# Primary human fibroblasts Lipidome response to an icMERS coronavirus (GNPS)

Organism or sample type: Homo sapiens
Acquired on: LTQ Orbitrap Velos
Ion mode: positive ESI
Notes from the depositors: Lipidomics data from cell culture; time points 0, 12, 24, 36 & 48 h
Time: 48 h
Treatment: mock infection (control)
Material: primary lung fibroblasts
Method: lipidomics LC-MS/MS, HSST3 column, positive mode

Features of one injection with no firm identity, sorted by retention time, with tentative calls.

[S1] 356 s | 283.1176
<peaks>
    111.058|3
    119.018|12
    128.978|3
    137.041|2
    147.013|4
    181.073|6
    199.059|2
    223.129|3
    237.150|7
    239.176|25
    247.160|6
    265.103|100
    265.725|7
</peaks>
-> Tentative composition C14H19O6+. This scan alone may not settle the call.

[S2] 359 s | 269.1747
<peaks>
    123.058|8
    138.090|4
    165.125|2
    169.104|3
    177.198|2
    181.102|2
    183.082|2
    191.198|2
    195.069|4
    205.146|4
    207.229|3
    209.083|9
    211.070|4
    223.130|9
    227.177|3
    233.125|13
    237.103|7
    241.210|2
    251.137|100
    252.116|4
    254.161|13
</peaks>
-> Composition C15H25O4+; not identified further. This scan alone may not settle the call. Some main peaks are unassigned, so the spectrum may be mixed.

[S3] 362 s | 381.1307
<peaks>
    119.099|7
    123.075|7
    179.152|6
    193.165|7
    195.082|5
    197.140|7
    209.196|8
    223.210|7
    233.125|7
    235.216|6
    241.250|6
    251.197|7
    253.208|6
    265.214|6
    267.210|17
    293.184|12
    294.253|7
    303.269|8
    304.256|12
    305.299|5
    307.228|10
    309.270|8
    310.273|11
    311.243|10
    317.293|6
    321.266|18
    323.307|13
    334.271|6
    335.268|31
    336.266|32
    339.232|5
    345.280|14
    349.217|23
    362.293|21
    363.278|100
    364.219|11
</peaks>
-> Tentative composition C20H22NaO6+. Some main peaks are unassigned, so the spectrum may be mixed.

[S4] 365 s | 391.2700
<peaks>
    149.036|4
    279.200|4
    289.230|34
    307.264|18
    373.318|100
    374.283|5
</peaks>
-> Composition C21H35N4O3+; not identified further. This scan alone may not settle the call. Some main peaks are unassigned, so the spectrum may be mixed.

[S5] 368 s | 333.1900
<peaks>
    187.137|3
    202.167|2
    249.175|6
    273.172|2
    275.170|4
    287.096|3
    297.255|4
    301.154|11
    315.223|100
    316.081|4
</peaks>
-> Composition C17H25N4O3+; not identified further. This scan alone may not settle the call. Some main peaks are unassigned, so the spectrum may be mixed.

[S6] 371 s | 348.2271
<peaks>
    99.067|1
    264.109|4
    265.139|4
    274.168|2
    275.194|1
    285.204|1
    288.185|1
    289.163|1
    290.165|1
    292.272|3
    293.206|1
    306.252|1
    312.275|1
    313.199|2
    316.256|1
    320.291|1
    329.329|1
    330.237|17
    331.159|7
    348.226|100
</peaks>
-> Tentative composition C19H30N3O3+. This scan alone may not settle the call.

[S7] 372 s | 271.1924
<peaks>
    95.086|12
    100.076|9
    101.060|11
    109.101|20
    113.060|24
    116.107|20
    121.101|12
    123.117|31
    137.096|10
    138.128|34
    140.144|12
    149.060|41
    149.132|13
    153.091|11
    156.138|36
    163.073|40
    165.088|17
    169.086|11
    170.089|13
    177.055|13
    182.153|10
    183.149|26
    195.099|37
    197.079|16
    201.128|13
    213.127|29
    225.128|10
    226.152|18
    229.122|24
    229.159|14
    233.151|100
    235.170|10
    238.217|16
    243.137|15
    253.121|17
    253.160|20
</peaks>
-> Tentative composition C15H27O4+. This spectrum alone may not be enough to confirm it.

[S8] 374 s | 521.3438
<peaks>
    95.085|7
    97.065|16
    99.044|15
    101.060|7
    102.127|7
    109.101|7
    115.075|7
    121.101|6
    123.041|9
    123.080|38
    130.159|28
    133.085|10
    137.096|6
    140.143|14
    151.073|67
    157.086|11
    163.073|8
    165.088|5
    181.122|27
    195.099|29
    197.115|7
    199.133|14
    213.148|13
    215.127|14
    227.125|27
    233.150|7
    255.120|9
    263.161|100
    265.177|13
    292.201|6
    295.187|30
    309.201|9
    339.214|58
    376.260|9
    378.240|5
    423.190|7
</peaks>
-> By mass alone: 140.143 C9H18N+, 130.159 C8H20N+, 121.101 C9H13+, 109.101 C8H13+, 102.127 C6H16N+, 95.085 C7H11+.

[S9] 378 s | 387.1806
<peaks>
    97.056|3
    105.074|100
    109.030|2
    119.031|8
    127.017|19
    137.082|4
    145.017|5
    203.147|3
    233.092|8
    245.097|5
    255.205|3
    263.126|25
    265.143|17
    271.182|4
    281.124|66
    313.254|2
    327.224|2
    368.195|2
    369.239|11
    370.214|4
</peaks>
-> Tentative composition C22H27O6+. This scan alone may not settle the call.

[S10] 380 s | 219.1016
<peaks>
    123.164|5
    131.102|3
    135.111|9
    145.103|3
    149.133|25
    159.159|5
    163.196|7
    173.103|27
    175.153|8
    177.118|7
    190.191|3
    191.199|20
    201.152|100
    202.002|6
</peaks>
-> Composition C13H15O3+; not identified further. This scan alone may not settle the call. Some main peaks are unassigned, so the spectrum may be mixed.

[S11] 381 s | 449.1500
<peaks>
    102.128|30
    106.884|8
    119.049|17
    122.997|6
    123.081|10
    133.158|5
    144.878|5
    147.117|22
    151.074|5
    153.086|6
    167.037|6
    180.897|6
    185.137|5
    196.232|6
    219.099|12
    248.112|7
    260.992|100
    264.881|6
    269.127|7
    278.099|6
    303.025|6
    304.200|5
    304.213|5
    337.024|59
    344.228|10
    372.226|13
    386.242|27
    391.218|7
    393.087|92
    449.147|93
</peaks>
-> Mass differences fit C4H8 to 393.087. By mass alone: 147.117 C11H15+, 123.081 C8H11O+, 102.128 C6H16N+.

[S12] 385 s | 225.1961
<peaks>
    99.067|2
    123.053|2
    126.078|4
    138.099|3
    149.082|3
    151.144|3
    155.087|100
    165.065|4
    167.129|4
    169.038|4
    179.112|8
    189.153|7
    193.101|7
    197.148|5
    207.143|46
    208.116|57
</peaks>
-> Composition C13H25N2O+; not identified further. This scan alone may not settle the call. Some main peaks are unassigned, so the spectrum may be mixed.

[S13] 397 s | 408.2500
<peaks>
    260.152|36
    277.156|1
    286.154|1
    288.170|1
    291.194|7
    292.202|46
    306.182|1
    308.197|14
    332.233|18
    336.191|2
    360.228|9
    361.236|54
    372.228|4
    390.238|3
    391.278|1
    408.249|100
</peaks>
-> Ranked ion formulas (unconfirmed): C19H39NO6P+ (96% of fragment height); C21H34N3O5+ (98% of fragment height). If right, neutral C19H38NO6P, [M+H]+. If C19H39NO6P+: fragments: 390.238 C19H37NO5P+, 372.228 C19H35NO4P+, 360.228 C18H35NO4P+, 336.191 C15H31NO5P+, 332.233 C17H35NO3P+, 308.197 C14H31NO4P+, 292.202 C14H31NO3P+, 291.194 C18H27O3+.

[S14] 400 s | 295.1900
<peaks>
    95.086|6 C7H11+
    97.065|8 C6H9O+ (loss of C11H18O3)
    99.044|5 C5H7O2+ (loss of C12H20O2)
    107.085|5 C8H11+ (loss of C9H16O4)
    109.101|14 C8H13+ (loss of C9H14O4)
    111.080|6 C7H11O+ (loss of C10H16O3)
    113.060|5 C6H9O2+ (loss of C11H18O2)
    119.086|4 C9H11+ (loss of C8H16O4)
    121.101|6 C9H13+ (loss of C8H14O4)
    123.080|14 C8H11O+ (loss of C9H16O3)
    123.117|9 C9H15+ (loss of C8H12O4)
    125.096|7 C8H13O+ (loss of C9H14O3)
    133.101|3 C10H13+ (loss of C7H14O4)
    135.117|4 C10H15+ (loss of C7H12O4)
    137.096|13 C9H13O+ (loss of C8H14O3)
    139.112|5 C9H15O+ (loss of C8H12O3)
    140.143|5
    149.132|12 C11H17+ (loss of C6H10O4)
    155.106|7 C9H15O2+ (loss of C8H12O2)
    163.148|5 C12H19+ (loss of C5H8O4)
    167.143|5 C11H19O+ (loss of C6H8O3)
    179.143|4 C12H19O+ (loss of C5H8O3)
    181.158|6 C12H21O+ (loss of C5H6O3)
    195.137|3 C12H19O2+ (loss of C5H8O2)
    211.107|8
    219.174|5 C15H23O+ (loss of C2H4O3)
    221.117|4 C13H17O3+ (loss of C4H10O)
    235.205|4
    237.148|5 C14H21O3+ (loss of C3H6O)
    249.221|7
    259.169|5 C17H23O2+ (loss of 2 H2O)
    259.206|8
    267.231|3
    277.179|11 C17H25O3+ (loss of H2O)
    277.216|37
    295.188|100 C17H27O4+ precursor
</peaks>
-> Composition C17H27O4+; not identified further.

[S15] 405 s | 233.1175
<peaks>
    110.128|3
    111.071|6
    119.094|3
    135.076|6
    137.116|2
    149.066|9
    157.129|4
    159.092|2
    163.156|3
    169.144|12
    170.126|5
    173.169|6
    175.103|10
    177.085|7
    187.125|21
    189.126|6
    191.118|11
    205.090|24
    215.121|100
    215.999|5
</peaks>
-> Composition C14H17O3+; not identified further. This scan alone may not settle the call. Some main peaks are unassigned, so the spectrum may be mixed.

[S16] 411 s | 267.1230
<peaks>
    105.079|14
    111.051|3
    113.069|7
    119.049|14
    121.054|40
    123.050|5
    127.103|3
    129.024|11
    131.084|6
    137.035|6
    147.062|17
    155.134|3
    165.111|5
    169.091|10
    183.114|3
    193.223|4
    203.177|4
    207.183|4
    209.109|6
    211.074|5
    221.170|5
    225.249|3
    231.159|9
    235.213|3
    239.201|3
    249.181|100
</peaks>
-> Tentative composition C14H19O5+. This scan alone may not settle the call. Some main peaks are unassigned, so the spectrum may be mixed.
